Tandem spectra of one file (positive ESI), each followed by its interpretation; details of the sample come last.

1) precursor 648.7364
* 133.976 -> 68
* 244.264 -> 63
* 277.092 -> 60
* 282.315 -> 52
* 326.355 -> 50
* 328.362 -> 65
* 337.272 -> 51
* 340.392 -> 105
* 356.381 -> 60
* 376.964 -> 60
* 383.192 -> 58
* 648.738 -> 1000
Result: Ion formula probably C45H94N+. tR 11.7 min.

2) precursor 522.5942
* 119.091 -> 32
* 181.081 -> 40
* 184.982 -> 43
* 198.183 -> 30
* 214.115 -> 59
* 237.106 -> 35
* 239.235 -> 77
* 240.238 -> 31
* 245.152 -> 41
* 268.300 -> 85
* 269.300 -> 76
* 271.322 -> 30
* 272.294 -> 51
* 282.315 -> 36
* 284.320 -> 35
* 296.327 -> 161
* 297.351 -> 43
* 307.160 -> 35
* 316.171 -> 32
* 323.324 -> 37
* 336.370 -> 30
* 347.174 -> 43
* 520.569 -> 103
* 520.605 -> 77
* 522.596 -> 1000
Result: Ion formula probably C36H76N+. A better scan would help confirm this. tR 11.0 min.

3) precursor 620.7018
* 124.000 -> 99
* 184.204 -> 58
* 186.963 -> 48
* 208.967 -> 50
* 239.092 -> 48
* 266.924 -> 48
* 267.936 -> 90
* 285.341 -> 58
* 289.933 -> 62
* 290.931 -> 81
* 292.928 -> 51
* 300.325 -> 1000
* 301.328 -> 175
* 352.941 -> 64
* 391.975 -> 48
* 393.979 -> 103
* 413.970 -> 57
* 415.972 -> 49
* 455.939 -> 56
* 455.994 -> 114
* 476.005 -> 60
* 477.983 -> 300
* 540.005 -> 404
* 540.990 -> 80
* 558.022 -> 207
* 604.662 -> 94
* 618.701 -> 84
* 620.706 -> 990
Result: Likely inorganic or metal-containing ion. A better scan would help confirm this. Estimated probability 0.57. tR 11.2 min.

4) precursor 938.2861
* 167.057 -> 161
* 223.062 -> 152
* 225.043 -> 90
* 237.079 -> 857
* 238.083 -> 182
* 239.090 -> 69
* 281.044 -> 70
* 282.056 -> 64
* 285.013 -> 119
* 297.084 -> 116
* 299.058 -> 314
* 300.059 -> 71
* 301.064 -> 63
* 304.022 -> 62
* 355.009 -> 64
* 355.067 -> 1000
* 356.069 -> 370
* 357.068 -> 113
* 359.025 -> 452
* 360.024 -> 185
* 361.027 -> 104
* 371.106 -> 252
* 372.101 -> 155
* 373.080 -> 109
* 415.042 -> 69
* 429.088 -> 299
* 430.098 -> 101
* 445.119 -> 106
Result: Likely siloxane background ion. Estimated probability 0.95. tR 11.0 min.

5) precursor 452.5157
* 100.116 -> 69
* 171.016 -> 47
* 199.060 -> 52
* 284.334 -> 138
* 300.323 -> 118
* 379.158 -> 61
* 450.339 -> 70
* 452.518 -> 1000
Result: Ion formula probably C31H66N+. A better scan would help confirm this. tR 11.7 min.

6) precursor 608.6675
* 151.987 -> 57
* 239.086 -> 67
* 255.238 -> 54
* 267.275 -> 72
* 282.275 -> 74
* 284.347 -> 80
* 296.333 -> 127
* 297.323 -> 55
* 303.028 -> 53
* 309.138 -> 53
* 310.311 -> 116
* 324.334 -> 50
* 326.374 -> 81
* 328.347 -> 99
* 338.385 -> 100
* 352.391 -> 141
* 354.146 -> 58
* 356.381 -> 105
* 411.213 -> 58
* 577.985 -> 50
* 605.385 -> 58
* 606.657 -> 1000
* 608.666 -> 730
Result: Tentative formulas, best first: C41H86NO+, score 0.17. tR 11.6 min.

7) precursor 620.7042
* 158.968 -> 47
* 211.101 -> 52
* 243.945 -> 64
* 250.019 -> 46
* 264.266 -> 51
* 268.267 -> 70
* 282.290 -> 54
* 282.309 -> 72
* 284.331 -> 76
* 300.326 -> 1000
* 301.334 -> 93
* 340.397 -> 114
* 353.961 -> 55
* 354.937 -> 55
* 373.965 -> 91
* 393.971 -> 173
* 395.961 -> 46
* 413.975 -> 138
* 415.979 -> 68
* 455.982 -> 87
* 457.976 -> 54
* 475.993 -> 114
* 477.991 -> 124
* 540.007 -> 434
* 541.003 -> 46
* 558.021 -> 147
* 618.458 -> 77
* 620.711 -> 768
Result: Likely inorganic or metal-containing ion. A better scan would help confirm this. Estimated probability 0.77. tR 11.2 min.

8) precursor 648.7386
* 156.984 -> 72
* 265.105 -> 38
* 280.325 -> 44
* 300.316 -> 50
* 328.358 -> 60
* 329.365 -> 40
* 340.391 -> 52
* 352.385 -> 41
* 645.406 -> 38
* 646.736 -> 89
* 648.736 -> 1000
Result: Ion formula probably C45H94N+. A better scan would help confirm this. tR 11.1 min.

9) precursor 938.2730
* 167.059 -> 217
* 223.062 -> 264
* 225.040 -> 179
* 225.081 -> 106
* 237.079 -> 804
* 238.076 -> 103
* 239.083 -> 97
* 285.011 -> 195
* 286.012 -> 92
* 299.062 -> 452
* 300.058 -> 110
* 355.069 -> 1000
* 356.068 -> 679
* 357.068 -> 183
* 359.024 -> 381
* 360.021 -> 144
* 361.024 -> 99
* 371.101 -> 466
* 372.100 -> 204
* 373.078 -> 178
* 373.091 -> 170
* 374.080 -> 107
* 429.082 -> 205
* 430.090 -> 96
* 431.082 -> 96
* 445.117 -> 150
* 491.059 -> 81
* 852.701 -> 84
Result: Likely siloxane background ion. Estimated probability 0.95. tR 10.9 min.

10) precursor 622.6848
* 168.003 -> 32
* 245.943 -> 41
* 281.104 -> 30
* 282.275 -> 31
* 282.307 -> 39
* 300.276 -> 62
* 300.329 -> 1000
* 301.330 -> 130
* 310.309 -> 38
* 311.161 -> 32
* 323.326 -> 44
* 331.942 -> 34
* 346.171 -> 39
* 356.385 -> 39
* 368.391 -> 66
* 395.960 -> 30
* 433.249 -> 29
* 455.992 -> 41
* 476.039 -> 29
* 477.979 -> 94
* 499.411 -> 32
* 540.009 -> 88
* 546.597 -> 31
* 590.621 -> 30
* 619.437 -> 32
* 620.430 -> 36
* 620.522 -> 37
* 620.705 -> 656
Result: Ion formula probably C42H88NO+. Estimated probability 0.59. tR 11.9 min.
Peaks: 368.391: C24H50NO+ | 300.329: C19H42NO+

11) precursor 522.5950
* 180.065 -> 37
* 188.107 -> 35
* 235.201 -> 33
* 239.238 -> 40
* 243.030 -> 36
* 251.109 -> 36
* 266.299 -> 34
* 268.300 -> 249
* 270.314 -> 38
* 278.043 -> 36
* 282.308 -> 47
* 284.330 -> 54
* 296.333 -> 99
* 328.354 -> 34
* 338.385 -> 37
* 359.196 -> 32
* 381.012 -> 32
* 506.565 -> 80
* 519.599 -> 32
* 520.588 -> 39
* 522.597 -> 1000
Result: Ion formula probably C36H76N+. tR 11.6 min.

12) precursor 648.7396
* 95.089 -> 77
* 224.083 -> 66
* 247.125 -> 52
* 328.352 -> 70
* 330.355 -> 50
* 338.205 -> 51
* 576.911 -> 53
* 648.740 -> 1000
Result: Ion formula probably C45H94N+. A better scan would help confirm this. tR 11.8 min.

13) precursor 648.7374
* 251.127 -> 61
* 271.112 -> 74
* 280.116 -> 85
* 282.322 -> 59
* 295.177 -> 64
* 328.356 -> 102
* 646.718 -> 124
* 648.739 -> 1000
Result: Ion formula probably C45H94N+. tR 11.7 min.

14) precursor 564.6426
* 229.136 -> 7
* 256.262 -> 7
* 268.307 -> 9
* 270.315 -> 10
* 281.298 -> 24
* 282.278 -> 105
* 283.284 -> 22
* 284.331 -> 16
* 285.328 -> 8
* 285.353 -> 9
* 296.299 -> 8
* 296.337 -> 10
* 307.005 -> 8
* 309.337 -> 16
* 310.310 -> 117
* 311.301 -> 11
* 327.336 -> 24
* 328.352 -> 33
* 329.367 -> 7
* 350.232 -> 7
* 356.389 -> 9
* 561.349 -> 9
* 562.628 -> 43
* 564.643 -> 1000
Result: Ion formula probably C39H82N+. tR 11.6 min.

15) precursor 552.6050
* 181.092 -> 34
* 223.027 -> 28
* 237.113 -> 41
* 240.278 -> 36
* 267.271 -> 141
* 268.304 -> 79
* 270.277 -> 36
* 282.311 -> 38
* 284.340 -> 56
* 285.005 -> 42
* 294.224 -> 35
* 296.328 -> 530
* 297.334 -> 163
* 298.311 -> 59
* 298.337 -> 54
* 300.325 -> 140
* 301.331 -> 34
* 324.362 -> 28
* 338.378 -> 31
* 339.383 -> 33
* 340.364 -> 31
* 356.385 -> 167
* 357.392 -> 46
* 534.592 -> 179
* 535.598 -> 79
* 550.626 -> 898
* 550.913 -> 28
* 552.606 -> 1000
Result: Ion formula probably C37H78NO+. tR 11.7 min.

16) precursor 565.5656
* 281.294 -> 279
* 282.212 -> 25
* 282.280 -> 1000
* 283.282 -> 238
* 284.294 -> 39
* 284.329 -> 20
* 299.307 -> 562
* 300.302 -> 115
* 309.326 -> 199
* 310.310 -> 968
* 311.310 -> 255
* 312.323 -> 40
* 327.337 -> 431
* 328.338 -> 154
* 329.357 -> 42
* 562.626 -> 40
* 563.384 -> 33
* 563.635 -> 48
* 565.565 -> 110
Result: Likely N-[2-(hexadecanoylamino)ethyl]octadecanamide, CCCCCCCCCCCCCCCCCC(=O)NCCNC(=O)CCCCCCCCCCCCCCC or a close isomer (C36H72N2O2, [M+H]+). Likely class: Fatty Acyls. Estimated probability 0.72. tR 11.4 min.
Chance of each structure for C36H72N2O2 [M+H]+: N-[2-(hexadecanoylamino)ethyl]octadecanamide, CCCCCCCCCCCCCCCCCC(=O)NCCNC(=O)CCCCCCCCCCCCCCC, p=72% | not listed, p=28%
Peaks: 565.565: C36H73N2O2+ (precursor) | 327.337: C20H43N2O+ | 310.310: C20H40NO+ | 309.326: C20H41N2+ | 299.307: C18H39N2O+ | 282.280: C18H36NO+

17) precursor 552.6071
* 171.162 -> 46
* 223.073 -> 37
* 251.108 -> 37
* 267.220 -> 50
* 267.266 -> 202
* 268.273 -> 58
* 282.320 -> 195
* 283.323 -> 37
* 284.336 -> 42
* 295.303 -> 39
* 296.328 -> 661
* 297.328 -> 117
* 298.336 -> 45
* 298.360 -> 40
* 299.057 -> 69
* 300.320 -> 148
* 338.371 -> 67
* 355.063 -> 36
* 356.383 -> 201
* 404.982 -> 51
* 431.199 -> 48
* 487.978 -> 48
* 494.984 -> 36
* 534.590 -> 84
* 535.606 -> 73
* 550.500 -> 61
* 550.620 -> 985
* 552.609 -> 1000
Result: Ion formula probably C37H78NO+. tR 11.7 min.

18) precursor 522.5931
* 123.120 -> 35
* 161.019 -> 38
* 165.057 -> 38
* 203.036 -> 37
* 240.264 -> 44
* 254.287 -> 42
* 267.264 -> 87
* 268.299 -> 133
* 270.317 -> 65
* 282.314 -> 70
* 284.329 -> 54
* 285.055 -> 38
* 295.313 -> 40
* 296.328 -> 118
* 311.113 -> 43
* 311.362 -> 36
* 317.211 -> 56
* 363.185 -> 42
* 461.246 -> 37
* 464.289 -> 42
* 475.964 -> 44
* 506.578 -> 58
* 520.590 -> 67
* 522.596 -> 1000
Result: Ion formula probably C36H76N+. A better scan would help confirm this. tR 11.0 min.

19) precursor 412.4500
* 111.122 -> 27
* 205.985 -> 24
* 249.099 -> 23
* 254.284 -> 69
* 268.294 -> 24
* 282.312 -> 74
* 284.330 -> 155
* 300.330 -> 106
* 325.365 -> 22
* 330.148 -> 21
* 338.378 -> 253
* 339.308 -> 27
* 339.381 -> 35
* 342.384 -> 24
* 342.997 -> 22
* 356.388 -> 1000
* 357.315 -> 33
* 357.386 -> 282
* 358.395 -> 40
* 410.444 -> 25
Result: Ion formula probably C27H58NO+. A better scan would help confirm this. Estimated probability 0.90. tR 10.9 min.
Peaks: 356.388: C23H50NO+ (C4H8 lost) | 338.378: C23H48N+ (C4H10O lost) | 300.330: C19H42NO+ | 254.284: C17H36N+

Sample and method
Mass spectrometer: impact
Study design: Extracts of Trachymyrmex septentrionalis fungus garden and ants (adults, and treated groups) colonized or treated with three Trichoderma strains, compared with PBS control. The design aims to profile metabolites produced by Trichoderma in fungus gardens.
This injection: run type: blank
Dataset: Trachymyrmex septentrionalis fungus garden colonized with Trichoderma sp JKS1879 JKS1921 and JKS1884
Tags: Fungus garden, Trichoderma
Accession: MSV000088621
